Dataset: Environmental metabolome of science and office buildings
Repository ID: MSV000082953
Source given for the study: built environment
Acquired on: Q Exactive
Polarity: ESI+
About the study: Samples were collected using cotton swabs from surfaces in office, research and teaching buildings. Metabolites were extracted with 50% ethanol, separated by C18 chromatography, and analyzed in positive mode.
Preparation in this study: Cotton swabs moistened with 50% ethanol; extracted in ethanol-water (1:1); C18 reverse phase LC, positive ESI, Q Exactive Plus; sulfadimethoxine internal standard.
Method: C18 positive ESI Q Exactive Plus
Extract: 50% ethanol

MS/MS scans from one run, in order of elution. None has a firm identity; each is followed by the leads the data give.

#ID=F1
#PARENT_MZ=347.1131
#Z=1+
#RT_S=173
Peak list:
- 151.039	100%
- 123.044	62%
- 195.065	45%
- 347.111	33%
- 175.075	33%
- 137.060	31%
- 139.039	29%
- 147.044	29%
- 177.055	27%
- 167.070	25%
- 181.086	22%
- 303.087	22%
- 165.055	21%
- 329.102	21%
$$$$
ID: Likely formula C18H18O7 ([M+H]+, ion C18H19O7+). Estimated probability 0.75.
Peak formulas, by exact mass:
- m/z 123.044 C7H7O2+
- m/z 137.060 C8H9O2+
- m/z 139.039 C7H7O3+
- m/z 147.044 C9H7O2+
- m/z 151.039 C8H7O3+
- m/z 165.055 C9H9O3+
- m/z 167.070 C9H11O3+
- m/z 175.075 C11H11O2+
- m/z 177.055 C10H9O3+
- m/z 181.086 C10H13O3+
- m/z 195.065 C10H11O4+
- m/z 303.087 C16H15O6+ (C2H4O lost)
- m/z 329.102 C18H17O6+ (H2O lost)
- m/z 347.111 precursor

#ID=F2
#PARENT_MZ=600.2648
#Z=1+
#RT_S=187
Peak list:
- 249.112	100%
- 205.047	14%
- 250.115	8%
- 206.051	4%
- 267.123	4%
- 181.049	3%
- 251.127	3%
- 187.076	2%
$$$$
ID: Likely Lyoniresinol 9'-glucoside, COc1cc(C2c3c(cc(OC)c(O)c3OC)CC(CO)C2COC2OC(CO)C(O)C(O)C2O)cc(OC)c1O or a close isomer (C28H38O13, [M+NH4]+). Class: Lignan glycosides. Estimated probability 0.73.
Candidates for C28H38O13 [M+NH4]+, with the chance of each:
- 36% Lyoniresinol 9'-glucoside, COc1cc(C2c3c(cc(OC)c(O)c3OC)CC(CO)C2COC2OC(CO)C(O)C(O)C2O)cc(OC)c1O
- 4% 5,5'-Dimethoxylariciresinol 4-O-glucoside, COc1cc(CC2COC(c3cc(OC)c(OC4OC(CO)C(O)C(O)C4O)c(OC)c3)C2CO)cc(OC)c1O
- 60% not listed
Peak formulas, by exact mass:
- m/z 249.112 C14H17O4+
- m/z 267.123 C14H19O5+

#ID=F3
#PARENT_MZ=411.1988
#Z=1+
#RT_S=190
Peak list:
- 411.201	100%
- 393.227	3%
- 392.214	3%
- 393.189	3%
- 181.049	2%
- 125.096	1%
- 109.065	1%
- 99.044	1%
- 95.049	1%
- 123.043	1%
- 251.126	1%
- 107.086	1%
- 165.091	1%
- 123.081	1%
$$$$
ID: Ion formula probably C19H32NaO8+. Estimated probability 0.61.
Peak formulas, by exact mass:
- m/z 95.049 C6H7O+
- m/z 99.044 C5H7O2+
- m/z 107.086 C8H11+
- m/z 109.065 C7H9O+
- m/z 123.043 C7H7O2+
- m/z 123.081 C8H11O+
- m/z 165.091 C10H13O2+
- m/z 181.049 C9H9O4+
- m/z 251.126 C12H20NaO4+
- m/z 393.189 C19H30NaO7+ (H2O lost)
- m/z 411.201 precursor

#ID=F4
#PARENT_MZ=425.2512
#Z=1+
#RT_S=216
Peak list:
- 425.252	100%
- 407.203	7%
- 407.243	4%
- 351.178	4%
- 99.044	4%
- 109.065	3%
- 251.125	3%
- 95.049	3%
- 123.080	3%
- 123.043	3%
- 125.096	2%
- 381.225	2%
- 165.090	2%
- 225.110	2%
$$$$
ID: Small ions: 123.080 C8H11O+, 109.065 C7H9O+, 99.044 C5H7O2+, 95.049 C6H7O+. Formula: undetermined. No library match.

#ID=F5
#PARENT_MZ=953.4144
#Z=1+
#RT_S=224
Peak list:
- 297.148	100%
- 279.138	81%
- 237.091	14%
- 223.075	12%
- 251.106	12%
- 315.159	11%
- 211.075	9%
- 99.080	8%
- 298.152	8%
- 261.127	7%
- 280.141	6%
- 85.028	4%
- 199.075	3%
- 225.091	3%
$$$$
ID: Ion formula probably C50H65O18+. Estimated probability 0.88.
Candidates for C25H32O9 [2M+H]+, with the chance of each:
- 24% OCC1OC(OC2CCc3ccc(O)c(c3)-c3cc(ccc3O)CCC(O)C2)C(O)C(O)C1O
- 76% not listed
Peak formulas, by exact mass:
- m/z 99.080 C6H11O+
- m/z 211.075 C14H11O2+
- m/z 223.075 C15H11O2+
- m/z 237.091 C16H13O2+
- m/z 251.106 C17H15O2+
- m/z 261.127 C19H17O+
- m/z 279.138 C19H19O2+
- m/z 297.148 C19H21O3+
- m/z 315.159 C19H23O4+

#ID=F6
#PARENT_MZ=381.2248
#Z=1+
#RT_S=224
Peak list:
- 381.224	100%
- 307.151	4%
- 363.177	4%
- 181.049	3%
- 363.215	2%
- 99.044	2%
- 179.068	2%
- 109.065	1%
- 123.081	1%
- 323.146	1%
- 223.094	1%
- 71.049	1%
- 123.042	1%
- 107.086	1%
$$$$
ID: Small ions: 123.081 C8H11O+, 109.065 C7H9O+, 107.086 C8H11+, 99.044 C5H7O2+, 71.049 C4H7O+. Formula: undetermined. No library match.

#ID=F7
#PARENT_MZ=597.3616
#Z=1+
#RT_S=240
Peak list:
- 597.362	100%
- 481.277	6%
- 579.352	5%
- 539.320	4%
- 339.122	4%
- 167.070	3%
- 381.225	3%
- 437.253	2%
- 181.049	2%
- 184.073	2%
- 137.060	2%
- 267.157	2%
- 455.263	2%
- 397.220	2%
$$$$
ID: Small ions: 167.070 C9H11O3+, 137.060 C8H9O2+. Candidate ion formulas, none certain: C31H50N4NaO6+ (90% of fragment height). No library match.

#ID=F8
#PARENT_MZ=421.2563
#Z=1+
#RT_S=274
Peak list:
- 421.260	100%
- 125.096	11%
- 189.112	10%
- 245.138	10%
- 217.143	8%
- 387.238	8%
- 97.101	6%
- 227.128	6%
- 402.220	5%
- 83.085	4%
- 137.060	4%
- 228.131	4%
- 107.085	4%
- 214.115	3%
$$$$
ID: Small ions: 137.060 C8H9O2+, 107.085 C8H11+, 97.101 C7H13+, 83.085 C6H11+. Candidate ion formulas, none certain: C22H38NaO6+ (80% of fragment height). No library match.
